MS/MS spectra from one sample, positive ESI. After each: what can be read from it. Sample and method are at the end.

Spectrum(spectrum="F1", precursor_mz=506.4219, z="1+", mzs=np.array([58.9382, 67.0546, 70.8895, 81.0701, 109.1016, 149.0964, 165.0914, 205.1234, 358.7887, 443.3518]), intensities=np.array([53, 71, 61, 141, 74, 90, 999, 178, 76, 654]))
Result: Tentative composition C31H56NO4+. tR 9.0 min.
Candidates for C31H52O4 [M+NH4]+, with the chance of each: CCOC(=O)C(C)CCCC(C)CCCC(C)CCCC1(C)CCc2c(C)c(O)c(C)c(C)c2O1 (in silico), p=16%; not listed, p=84%
Peak formulas, by exact mass: 67.0546: C5H7+; 81.0701: C6H9+; 109.1016: C8H13+; 149.0964: C10H13O+; 165.0914: C10H13O2+; 205.1234: C13H17O2+; 443.3518: C29H47O3+ loss of C2H9NO

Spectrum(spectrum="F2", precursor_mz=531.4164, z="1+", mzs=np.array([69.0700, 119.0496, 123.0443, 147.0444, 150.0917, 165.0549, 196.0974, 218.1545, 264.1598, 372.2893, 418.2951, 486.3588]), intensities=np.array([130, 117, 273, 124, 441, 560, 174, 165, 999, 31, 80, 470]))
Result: Mass differences fit C2H7N to 486.3588. Fragments with one fitting formula: 69.0700 C5H9+. tR 9.2 min.

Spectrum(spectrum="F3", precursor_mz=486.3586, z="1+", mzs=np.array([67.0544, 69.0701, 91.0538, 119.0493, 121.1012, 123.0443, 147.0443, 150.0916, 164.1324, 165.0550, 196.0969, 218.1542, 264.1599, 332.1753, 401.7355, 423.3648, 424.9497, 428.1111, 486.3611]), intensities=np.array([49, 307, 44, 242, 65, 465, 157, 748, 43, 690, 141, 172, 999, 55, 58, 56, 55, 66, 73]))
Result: Likely Melearoride A, CCCCCC1CCC(C)CCCCC(=O)N(C)C(Cc2ccc(OCC=C(C)C)cc2)C(=O)O1 (C30H47NO4, [M+H]+). tR 9.2 min.
Candidates for C30H47NO4 [M+H]+, with the chance of each: Melearoride A, CCCCCC1CCC(C)CCCCC(=O)N(C)C(Cc2ccc(OCC=C(C)C)cc2)C(=O)O1, p=73%; not listed, p=27%
Peak formulas, by exact mass: 67.0544: C5H7+; 69.0701: C5H9+; 91.0538: C7H7+ benzyl/tropylium; 119.0493: C8H7O+; 121.1012: C9H13+; 123.0443: C7H7O2+; 147.0443: C9H7O2+; 150.0916: C9H12NO+; 165.0550: C9H9O3+; 196.0969: C10H14NO3+; 218.1542: C14H20NO+; 264.1599: C15H22NO3+; 486.3611: C30H48NO4+ (precursor)

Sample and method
Sample origin: Mus musculus
Instrument: Q Exactive
Study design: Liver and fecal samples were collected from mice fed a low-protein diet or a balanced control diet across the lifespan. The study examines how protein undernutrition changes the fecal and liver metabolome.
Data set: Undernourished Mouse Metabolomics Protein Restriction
